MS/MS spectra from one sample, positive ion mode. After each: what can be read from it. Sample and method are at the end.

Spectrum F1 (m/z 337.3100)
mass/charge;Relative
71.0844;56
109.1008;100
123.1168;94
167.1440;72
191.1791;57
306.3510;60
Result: Best ion formula, uncertain: C22H41O2+. Estimated probability 0.77. The spectrum may be mixed. It comes off at 3.7 min. Energy setting: 30.
Chance of each structure for C22H40O2 [M+H]+: CC(C)CCCC(C)C1CCC2C(CCCC(=O)O)CCCC12C, p=5%; 2-octylcyclotetradecane-1,3-dione, CCCCCCCCC1C(=O)CCCCCCCCCCCC1=O, p=5%; CC(CCCOC=O)CCC1C(C)CCC2C(C)(C)CCCC12C (in silico), p=3%; something else, p=87%

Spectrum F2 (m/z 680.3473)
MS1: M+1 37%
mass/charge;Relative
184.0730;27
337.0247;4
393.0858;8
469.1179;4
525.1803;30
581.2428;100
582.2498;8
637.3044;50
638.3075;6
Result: Formula candidates: C31H54NO15+ 0.18. It comes off at 3.7 min. Energy setting: 30.

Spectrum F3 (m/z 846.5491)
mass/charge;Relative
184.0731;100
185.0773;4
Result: Best ion formula, uncertain: C44H81NO12P+. Estimated probability 0.81. The spectrum may be mixed. It comes off at 3.6 min. Energy setting: 30.

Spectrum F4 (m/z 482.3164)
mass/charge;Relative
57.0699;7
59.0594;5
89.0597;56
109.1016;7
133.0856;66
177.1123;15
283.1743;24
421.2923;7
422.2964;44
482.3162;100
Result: C25H46NaO7+; most likely C25H46O7 as [M+Na]+. No structure assigned. What was isolated is the M+1 isotope of that ion. Estimated probability 0.92. The spectrum may be mixed. It comes off at 3.8 min. Energy setting: 30.

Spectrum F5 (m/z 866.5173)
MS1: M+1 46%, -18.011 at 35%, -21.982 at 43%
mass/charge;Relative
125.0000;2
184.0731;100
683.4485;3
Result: Best ion formula, uncertain: C46H77NO12P+. Estimated probability 0.62. It comes off at 3.6 min. Energy setting: 30.
Chance of each structure for C46H76NO12P [M+H]+: CCC=CCC(O)C=CC=CC=CC=CC(O)C(O)CCCC(=O)OCC(COP(=O)([O-])OCC[N+](C)(C)C)OC(=O)CCCCCCCCc1oc(CCC)c(C)c1C, p=22%; CCC=CCC(O)C=CC=CC=CC=CC(O)C(O)CCCC(=O)OC(COC(=O)CCCCCCCCc1oc(CCC)c(C)c1C)COP(=O)([O-])OCC[N+](C)(C)C, p=20%; something else, p=58%

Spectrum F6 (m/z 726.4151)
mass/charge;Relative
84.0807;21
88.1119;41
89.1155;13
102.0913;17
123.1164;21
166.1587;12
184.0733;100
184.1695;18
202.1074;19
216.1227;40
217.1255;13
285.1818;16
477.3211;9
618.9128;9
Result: By mass alone: 166.1587 C11H20N+, 123.1164 C9H15+, 102.0913 C5H12NO+, 88.1119 C5H14N+, 84.0807 C5H10N+. Possible markers: 84.0807 (lysine or pipecolate immonium). The spectrum may be mixed. It comes off at 3.7 min. Energy setting: 30.

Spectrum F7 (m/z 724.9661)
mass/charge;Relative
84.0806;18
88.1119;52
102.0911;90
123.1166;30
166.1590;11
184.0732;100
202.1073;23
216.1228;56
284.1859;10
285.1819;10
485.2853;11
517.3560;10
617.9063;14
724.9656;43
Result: Reads as multiply charged ion. Another ion of the same compound would help confirm this. Estimated probability 0.90. The spectrum may be mixed. It comes off at 3.6 min. Energy setting: 30.

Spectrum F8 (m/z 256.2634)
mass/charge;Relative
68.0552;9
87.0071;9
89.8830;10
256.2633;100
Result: Composition C16H34NO+; not identified further. Possibly formed in the source. It comes off at 3.6 min. Energy setting: 30.

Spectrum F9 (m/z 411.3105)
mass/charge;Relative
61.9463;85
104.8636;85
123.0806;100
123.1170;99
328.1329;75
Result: Best ion formula, uncertain: C24H43O5+. Much of the strong signal is not assigned to this ion. The spectrum may be mixed. It comes off at 3.6 min. Energy setting: 30.

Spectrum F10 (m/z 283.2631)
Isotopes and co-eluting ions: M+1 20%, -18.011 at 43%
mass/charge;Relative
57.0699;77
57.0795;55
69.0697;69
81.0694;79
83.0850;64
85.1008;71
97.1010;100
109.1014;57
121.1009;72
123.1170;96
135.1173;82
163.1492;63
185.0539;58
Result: C18H35O2+; most likely C18H34O2 as [M+H]+. No structure assigned. Likely class: Fatty Acyls. Estimated probability 0.88. It comes off at 3.8 min. Energy setting: 30.

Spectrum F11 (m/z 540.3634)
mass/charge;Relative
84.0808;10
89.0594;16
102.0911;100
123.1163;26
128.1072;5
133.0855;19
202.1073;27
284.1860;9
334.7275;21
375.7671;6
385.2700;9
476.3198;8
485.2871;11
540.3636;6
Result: By mass alone: 133.0855 C6H13O3+, 128.1072 C7H14NO+, 123.1163 C9H15+, 102.0911 C5H12NO+, 89.0594 C4H9O2+, 84.0808 C5H10N+. Possible markers: 133.0855 (polyethylene glycol unit), 89.0594 (polyethylene glycol unit). The spectrum may be mixed. It comes off at 3.5 min. Energy setting: 30.

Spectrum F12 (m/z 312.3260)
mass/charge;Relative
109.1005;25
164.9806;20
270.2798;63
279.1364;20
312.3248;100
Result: Mass differences fit C3H6 to 270.2798. Composition C20H42NO+; not identified further. The spectrum may be mixed. It comes off at 3.6 min. Energy setting: 30.

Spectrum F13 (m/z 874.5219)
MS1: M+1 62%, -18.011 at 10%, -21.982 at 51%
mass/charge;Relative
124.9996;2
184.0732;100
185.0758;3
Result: Best ion formula, uncertain: C46H78NNaO11P+. Another ion of the same compound would help confirm this. Estimated probability 0.74. It comes off at 3.7 min. Energy setting: 30.

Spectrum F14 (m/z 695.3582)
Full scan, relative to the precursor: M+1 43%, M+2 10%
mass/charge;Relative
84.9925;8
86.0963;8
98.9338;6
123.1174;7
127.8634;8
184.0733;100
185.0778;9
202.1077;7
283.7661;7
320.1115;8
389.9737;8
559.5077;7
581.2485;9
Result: Best ion formula, uncertain: C35H57N2O8P2+. Another ion of the same compound would help confirm this. Estimated probability 0.51. It comes off at 3.7 min. Energy setting: 30.

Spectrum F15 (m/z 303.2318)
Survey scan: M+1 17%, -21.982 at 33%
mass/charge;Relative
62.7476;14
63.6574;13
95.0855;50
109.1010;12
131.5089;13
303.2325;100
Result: Composition C20H31O2+; not identified further. A better scan would help confirm this. Estimated probability 0.92. It comes off at 3.6 min. Energy setting: 30.

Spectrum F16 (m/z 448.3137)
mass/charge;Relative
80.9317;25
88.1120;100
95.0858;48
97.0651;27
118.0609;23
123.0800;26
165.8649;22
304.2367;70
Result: Best ion formula, uncertain: C27H43O5+. What was isolated is the M+1 isotope of that ion. The spectrum may be mixed. It comes off at 3.7 min. Energy setting: 30.

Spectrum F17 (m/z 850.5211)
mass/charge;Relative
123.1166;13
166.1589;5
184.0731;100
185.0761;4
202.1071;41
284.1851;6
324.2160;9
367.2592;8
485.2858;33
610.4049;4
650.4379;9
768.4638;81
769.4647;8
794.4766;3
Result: Best ion formula, uncertain: C46H77NO11P+. A better scan would help confirm this. Estimated probability 0.81. The spectrum may be mixed. It comes off at 3.6 min. Energy setting: 30.

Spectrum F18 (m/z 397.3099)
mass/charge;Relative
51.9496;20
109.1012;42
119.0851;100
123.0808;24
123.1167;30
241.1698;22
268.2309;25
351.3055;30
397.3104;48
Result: Composition C27H41O2+; not identified further. A better scan would help confirm this. Estimated probability 0.97. The spectrum may be mixed. It comes off at 3.6 min. Energy setting: 30.

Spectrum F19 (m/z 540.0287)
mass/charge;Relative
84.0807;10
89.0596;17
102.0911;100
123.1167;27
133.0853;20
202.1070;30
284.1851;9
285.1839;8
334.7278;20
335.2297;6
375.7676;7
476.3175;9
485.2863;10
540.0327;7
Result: By mass alone: 133.0853 C6H13O3+, 123.1167 C9H15+, 102.0911 C5H12NO+, 89.0596 C4H9O2+, 84.0807 C5H10N+. Possible markers: 133.0853 (polyethylene glycol unit), 89.0596 (polyethylene glycol unit). Formula candidates: C17H18NO17S+ 0.25. The spectrum may be mixed. It comes off at 3.6 min. Energy setting: 30.

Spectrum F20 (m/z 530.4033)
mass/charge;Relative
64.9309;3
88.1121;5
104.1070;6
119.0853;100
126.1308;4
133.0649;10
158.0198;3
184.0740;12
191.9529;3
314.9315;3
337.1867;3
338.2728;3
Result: By mass alone: 119.0853 C9H11+, 104.1070 C5H14NO+, 88.1121 C5H14N+. The spectrum may be mixed. It comes off at 3.6 min. Energy setting: 30.

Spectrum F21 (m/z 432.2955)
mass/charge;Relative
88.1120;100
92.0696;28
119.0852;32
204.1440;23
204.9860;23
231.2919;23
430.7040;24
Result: By mass alone: 119.0852 C9H11+, 88.1120 C5H14N+. Formula candidates: C22H42NO7+ 0.14. The spectrum may be mixed. It comes off at 3.5 min. Energy setting: 30.

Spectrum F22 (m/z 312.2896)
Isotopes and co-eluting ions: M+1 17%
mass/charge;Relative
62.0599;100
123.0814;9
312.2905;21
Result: Best ion formula, uncertain: C19H38NO2+. A better scan would help confirm this. Estimated probability 0.89. It comes off at 3.8 min. Energy setting: 30.

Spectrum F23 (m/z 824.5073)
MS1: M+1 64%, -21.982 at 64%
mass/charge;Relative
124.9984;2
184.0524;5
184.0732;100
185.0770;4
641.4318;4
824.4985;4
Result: Best ion formula, uncertain: C44H75NO11P+. A better scan would help confirm this. Estimated probability 0.80. It comes off at 3.7 min. Energy setting: 30.
Chance of each structure for C44H74NO11P [M+H]+: CCC=CCC=CCC=CCC=CCCCCC(=O)OCC(COP(=O)([O-])OCC[N+](C)(C)C)OC(=O)CC=CCC1C(O)CC(O)C1C=CC(O)CCCCC, p=6%; CCC=CCC=CCC=CCC=CCCCCC(=O)OC(COC(=O)CC=CCC1C(O)CC(O)C1C=CC(O)CCCCC)COP(=O)([O-])OCC[N+](C)(C)C, p=6%; something else, p=88%

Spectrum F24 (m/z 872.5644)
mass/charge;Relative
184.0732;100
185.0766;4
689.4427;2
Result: Best ion formula, uncertain: C46H83NO12P+. Estimated probability 0.57. The spectrum may be mixed. It comes off at 3.7 min. Energy setting: 30.

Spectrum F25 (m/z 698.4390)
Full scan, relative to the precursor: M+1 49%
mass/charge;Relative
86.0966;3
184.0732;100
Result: Formula candidates: C37H65NO9P+ 0.87. If right, neutral C37H64NO9P, [M+H]+. It comes off at 3.6 min. Energy setting: 30.

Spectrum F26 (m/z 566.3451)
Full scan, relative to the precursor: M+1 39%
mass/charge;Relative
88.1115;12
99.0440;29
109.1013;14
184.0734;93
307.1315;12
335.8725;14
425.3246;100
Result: Mass differences fit C2H8NO4P to 425.3246. By mass alone: 109.1013 C8H13+, 99.0440 C5H7O2+, 88.1115 C5H14N+. Formula candidates: C27H53NO9P+ 0.83; C32H49NNaO6+ 0.14. If right, neutral C27H52NO9P, [M+H]+. It comes off at 3.7 min. Energy setting: 30.

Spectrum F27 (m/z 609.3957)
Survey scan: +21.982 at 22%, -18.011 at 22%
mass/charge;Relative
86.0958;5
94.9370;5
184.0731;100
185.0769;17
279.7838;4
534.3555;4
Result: Composition C30H59NO9P+; not identified further. Likely class: Glycerophospholipids. What was isolated is the M+1 isotope of that ion. Estimated probability 0.94. It comes off at 3.7 min. Energy setting: 30.

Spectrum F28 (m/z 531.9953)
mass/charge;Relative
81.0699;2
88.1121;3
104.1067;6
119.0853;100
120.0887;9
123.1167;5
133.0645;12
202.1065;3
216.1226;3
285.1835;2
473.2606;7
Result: By mass alone: 119.0853 C9H11+, 104.1067 C5H14NO+. The spectrum may be mixed. It comes off at 3.6 min. Energy setting: 30.

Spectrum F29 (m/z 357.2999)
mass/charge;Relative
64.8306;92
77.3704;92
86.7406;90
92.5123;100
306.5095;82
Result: Best ion formula, uncertain: C21H41O4+. A better scan would help confirm this. Much of the strong signal is not assigned to this ion. The spectrum may be mixed. It comes off at 3.6 min. Energy setting: 30.

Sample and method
Instrument: Thermo Orbitrap ID-X Tribrid
Method: positive mode lipidomics, C18
Run type: pooled QC
Sample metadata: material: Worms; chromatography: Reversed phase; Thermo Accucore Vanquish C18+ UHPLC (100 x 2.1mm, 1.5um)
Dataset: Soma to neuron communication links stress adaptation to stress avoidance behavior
